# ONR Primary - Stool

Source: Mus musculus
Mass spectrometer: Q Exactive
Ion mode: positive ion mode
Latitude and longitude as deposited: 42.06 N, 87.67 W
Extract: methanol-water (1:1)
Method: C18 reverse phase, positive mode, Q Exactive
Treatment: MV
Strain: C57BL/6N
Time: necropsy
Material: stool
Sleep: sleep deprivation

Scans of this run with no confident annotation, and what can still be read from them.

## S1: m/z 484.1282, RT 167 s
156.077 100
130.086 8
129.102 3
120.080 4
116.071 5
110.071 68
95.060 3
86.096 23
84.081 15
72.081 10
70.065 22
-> Low-mass fragments fit 156.077 C6H10N3O2+, 110.071 C5H8N3+, 86.096 C5H12N+, 84.081 C5H10N+, 72.081 C4H10N+, 70.065 C4H8N+. Possible markers: 110.071 (histidine immonium), 84.081 (lysine or pipecolate immonium), 70.065 (proline immonium).

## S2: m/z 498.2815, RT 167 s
498.281 100 C24H40N3O8+ precursor
480.270 3 C24H38N3O7+ loss of H2O
452.273 26 C23H38N3O6+ loss of CH2O2
435.243 2
434.264 3 C23H36N3O5+ loss of CH2O2 + H2O
235.144 2 C13H19N2O2+
196.986 2
156.077 22 C6H10N3O2+
136.076 2 C8H10NO+
129.102 4 C6H13N2O+
120.081 3 C8H10N+
116.070 2 C5H10NO2+
110.071 33 C5H8N3+
101.070 2 C4H9N2O+
97.101 2 C7H13+
95.060 3 C5H7N2+
86.096 12 C5H12N+
84.081 8 C5H10N+
84.045 2 C4H6NO+
83.060 2 C4H7N2+
81.034 2 C5H5O+
79.055 2 C6H7+
72.081 6 C4H10N+
70.065 20 C4H8N+
67.055 2 C5H7+
-> Best ion formula, uncertain: C24H40N3O8+. This scan alone may not settle the call.

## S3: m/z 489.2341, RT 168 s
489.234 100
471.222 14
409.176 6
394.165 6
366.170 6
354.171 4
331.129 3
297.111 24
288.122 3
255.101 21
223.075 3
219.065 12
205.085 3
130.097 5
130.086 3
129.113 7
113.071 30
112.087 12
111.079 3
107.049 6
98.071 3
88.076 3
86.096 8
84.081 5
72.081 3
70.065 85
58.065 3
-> Precursor loses H2O to 471.222. Low-mass fragments fit 130.097 C5H12N3O+, 129.113 C5H13N4+, 113.071 C5H9N2O+, 112.087 C5H10N3+, 107.049 C7H7O+, 86.096 C5H12N+, 84.081 C5H10N+, 70.065 C4H8N+. Possible markers: 70.065 (proline immonium). Formula candidates: C24H33N4O7+, score 0.25.

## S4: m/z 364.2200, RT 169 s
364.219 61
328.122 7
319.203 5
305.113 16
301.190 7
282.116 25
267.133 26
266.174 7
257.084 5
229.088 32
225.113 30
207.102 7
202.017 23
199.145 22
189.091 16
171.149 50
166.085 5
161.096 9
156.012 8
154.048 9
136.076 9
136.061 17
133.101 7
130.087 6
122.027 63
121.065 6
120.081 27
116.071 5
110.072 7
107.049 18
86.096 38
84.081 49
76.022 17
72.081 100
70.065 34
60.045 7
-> Low-mass fragments fit 171.149 C9H19N2O+, 136.076 C8H10NO+, 136.061 C5H6N5+, 133.101 C10H13+, 130.087 C6H12NO2+, 121.065 C8H9O+, 120.081 C8H10N+, 107.049 C7H7O+, 86.096 C5H12N+, 84.081 C5H10N+, 72.081 C4H10N+, 70.065 C4H8N+, 60.045 C2H6NO+. Possible markers: 136.061 (protonated adenine), 120.081 (phenylalanine immonium), 86.096 (leucine or isoleucine immonium).

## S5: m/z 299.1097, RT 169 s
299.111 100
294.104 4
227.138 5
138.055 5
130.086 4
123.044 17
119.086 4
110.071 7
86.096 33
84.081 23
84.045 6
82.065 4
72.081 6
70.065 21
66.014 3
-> Low-mass fragments fit 138.055 C7H8NO2+, 130.086 C6H12NO2+, 123.044 C7H7O2+, 119.086 C9H11+, 110.071 C5H8N3+, 86.096 C5H12N+, 84.081 C5H10N+, 84.045 C4H6NO+, 82.065 C5H8N+, 72.081 C4H10N+, 70.065 C4H8N+. Possible markers: 110.071 (histidine immonium), 86.096 (leucine or isoleucine immonium), 84.081 (lysine or pipecolate immonium). Formula candidates: C10H15N6O5+, score 0.30.

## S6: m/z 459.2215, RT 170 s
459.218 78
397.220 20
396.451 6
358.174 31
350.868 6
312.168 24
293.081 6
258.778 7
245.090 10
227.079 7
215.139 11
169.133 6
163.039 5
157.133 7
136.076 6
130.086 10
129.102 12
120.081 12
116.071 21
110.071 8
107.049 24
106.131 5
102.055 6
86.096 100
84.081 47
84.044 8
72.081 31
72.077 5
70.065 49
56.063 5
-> Low-mass fragments fit 136.076 C8H10NO+, 130.086 C6H12NO2+, 129.102 C6H13N2O+, 120.081 C8H10N+, 116.071 C5H10NO2+, 110.071 C5H8N3+, 107.049 C7H7O+, 102.055 C4H8NO2+, 86.096 C5H12N+, 84.081 C5H10N+, 84.044 C4H6NO+, 72.081 C4H10N+, 70.065 C4H8N+. Possible markers: 86.096 (leucine or isoleucine immonium), 84.081 (lysine or pipecolate immonium), 70.065 (proline immonium).

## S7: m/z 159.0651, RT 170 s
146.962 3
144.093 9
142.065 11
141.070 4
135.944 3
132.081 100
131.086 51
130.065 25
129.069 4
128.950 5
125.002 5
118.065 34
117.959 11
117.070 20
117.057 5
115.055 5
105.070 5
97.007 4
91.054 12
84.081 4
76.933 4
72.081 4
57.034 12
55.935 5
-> Best ion formula, uncertain: C7H11O4+. This scan alone may not settle the call.

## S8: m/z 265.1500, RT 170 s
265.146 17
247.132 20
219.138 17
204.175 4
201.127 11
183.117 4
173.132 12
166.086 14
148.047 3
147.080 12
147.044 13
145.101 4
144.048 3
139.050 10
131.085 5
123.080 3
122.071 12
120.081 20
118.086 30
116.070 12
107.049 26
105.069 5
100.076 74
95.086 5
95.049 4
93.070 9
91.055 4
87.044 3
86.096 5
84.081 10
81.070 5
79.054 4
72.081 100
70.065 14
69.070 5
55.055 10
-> Low-mass fragments fit 118.086 C5H12NO2+, 116.070 C5H10NO2+, 100.076 C5H10NO+, 84.081 C5H10N+, 72.081 C4H10N+, 70.065 C4H8N+, 55.055 C4H7+. Formula candidates: C9H21N4O5+, score 0.14.

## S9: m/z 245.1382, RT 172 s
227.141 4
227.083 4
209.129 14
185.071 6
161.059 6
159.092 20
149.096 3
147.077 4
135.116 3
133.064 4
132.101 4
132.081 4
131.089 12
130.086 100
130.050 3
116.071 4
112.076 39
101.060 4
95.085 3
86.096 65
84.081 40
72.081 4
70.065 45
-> Low-mass fragments fit 159.092 C10H11N2+, 112.076 C6H10NO+, 86.096 C5H12N+, 84.081 C5H10N+, 70.065 C4H8N+. Possible markers: 159.092 (tryptophan immonium), 86.096 (leucine or isoleucine immonium), 84.081 (lysine or pipecolate immonium).

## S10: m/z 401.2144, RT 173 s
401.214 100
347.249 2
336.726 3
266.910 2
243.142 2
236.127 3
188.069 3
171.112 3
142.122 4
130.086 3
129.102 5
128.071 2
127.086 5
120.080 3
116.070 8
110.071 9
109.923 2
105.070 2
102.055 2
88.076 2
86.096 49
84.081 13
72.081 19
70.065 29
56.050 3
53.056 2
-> Low-mass fragments fit 130.086 C6H12NO2+, 129.102 C6H13N2O+, 127.086 C6H11N2O+, 120.080 C8H10N+, 116.070 C5H10NO2+, 110.071 C5H8N3+, 86.096 C5H12N+, 84.081 C5H10N+, 72.081 C4H10N+, 70.065 C4H8N+, 56.050 C3H6N+. Possible markers: 110.071 (histidine immonium), 86.096 (leucine or isoleucine immonium), 84.081 (lysine or pipecolate immonium).

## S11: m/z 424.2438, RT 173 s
424.242 6 C21H34N3O6+ precursor
312.153 3
259.166 15 C12H23N2O4+ loss of C9H11NO2
231.170 54 C11H23N2O3+ loss of C10H11NO3
166.086 3
146.060 3
145.097 3
136.076 10 C8H10NO+
131.143 3
129.102 5 C6H13N2O+
128.071 16 C6H10NO2+
120.080 5 C8H10N+
118.086 100 C5H12NO2+
116.070 6 C5H10NO2+
110.071 5 C5H8N3+
100.075 33 C5H10NO+
86.096 28 C5H12N+
84.081 15 C5H10N+
84.045 5 C4H6NO+
72.081 11 C4H10N+
70.065 23 C4H8N+
-> Likely formula C21H33N3O6 ([M+H]+, ion C21H34N3O6+).

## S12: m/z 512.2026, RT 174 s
494.189 4 C26H28N3O7+ loss of H2O
468.214 12 C25H30N3O6+ loss of CO2
371.124 13 C19H19N2O6+ loss of C7H11NO2
353.112 31 C19H17N2O5+ loss of C7H13NO3
339.098 5 C18H15N2O5+ loss of C8H15NO3
335.101 4 C19H15N2O4+ loss of C7H15NO4
328.135 5
327.171 4 C19H23N2O3+ loss of C7H7NO5
327.134 100 C18H19N2O4+ loss of C8H11NO4
325.121 9 C23H17O2+ loss of C3H13N3O6
309.123 10 C18H17N2O3+
299.138 24 C17H19N2O3+
295.107 3
293.093 4 C17H13N2O3+
287.139 37 C16H19N2O3+
281.128 6 C17H17N2O2+
267.113 14 C16H15N2O2+
261.125 5
239.118 12 C15H15N2O+
206.102 4
187.144 5 C9H19N2O2+
187.108 6 C8H15N2O3+
152.071 4
148.076 29 C9H10NO+
140.070 33 C7H10NO2+
138.054 3
129.102 5 C6H13N2O+
116.070 3
110.071 5 C5H8N3+
94.065 4 C6H8N+
86.096 24 C5H12N+
84.081 13 C5H10N+
84.045 3
74.060 4 C3H8NO+
72.081 5 C4H10N+
70.065 23 C4H8N+
-> Best ion formula, uncertain: C26H30N3O8+.

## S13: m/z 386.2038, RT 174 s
386.204 100 C19H29N3NaO4+ precursor
369.249 38
355.232 10
287.136 56 C14H20N2NaO3+ loss of C5H9NO
273.145 4 C15H22NaO3+ loss of C4H7N3O
247.081 21 C11H14NNaO4+•
188.068 9 C9H11NNaO2+ loss of C10H18N2O2
186.148 5 C10H20NO2+
147.112 5 C6H15N2O2+
142.063 8 C8H9NNa+
140.068 7 C5H11NNaO2+
130.086 9 C6H12NO2+
129.102 16 C6H13N2O+
123.079 5
120.081 16 C8H10N+
116.071 10 C5H10NO2+
110.071 4 C5H8N3+
91.969 3
86.096 47 C5H12N+
84.081 41 C5H10N+
72.081 28 C4H10N+
70.065 37 C4H8N+
56.050 4 C3H6N+
-> Likely formula C19H29N3O4 ([M+Na]+, ion C19H29N3NaO4+). This scan alone may not settle the call.
Ranked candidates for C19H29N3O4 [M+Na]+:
34% Val-Val-Phe, CC(C)C(N)C(=O)NC(C(=O)NC(Cc1ccccc1)C(=O)O)C(C)C
66% something else

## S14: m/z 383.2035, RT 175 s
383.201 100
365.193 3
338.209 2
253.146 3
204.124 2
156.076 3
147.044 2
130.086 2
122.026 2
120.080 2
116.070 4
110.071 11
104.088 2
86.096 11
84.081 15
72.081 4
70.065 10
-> Precursor loses H2O to 365.193. Formula candidates: C16H27N6O5+, score 0.56. Top candidate: [M+H]+ of C16H26N6O5. Under C16H27N6O5+: fragment formulas: 365.193 C16H25N6O4+, 253.146 C15H17N4+, 204.124 C10H14N5+, 156.076 C6H10N3O2+, 147.044 C9H7O2+, 130.086 C6H12NO2+, 120.080 C8H10N+, 116.070 C5H10NO2+, 110.071 C5H8N3+, 86.096 C5H12N+, 84.081 C5H10N+, 72.081 C4H10N+, 70.065 C4H8N+.

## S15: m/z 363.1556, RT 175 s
345.141 9
219.151 9
194.081 100 C10H12NO3+ loss of C8H11NO3
166.087 32 C9H12NO2+ loss of C9H11NO4
152.072 35
147.883 8
137.940 6
136.062 7
130.087 8 C6H12NO2+
129.103 10 C6H13N2O+
126.022 7
120.081 27 C8H10N+
110.071 7
95.086 7 C7H11+
93.070 8 C7H9+
86.097 44 C5H12N+
86.091 6
84.081 30 C5H10N+
72.081 14 C4H10N+
70.066 36 C4H8N+
-> Likely formula C18H22N2O6 ([M+H]+, ion C18H23N2O6+). This scan alone may not settle the call.

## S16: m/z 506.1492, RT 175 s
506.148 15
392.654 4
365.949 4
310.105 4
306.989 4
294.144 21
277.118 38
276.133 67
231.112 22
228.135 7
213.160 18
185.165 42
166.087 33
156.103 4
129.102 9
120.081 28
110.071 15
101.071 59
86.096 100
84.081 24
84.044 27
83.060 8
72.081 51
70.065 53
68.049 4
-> Low-mass fragments fit 166.087 C9H12NO2+, 129.102 C6H13N2O+, 120.081 C8H10N+, 110.071 C5H8N3+, 101.071 C4H9N2O+, 86.096 C5H12N+, 84.081 C5H10N+, 84.044 C4H6NO+, 83.060 C4H7N2+, 72.081 C4H10N+, 70.065 C4H8N+. Possible markers: 120.081 (phenylalanine immonium), 86.096 (leucine or isoleucine immonium), 84.081 (lysine or pipecolate immonium).
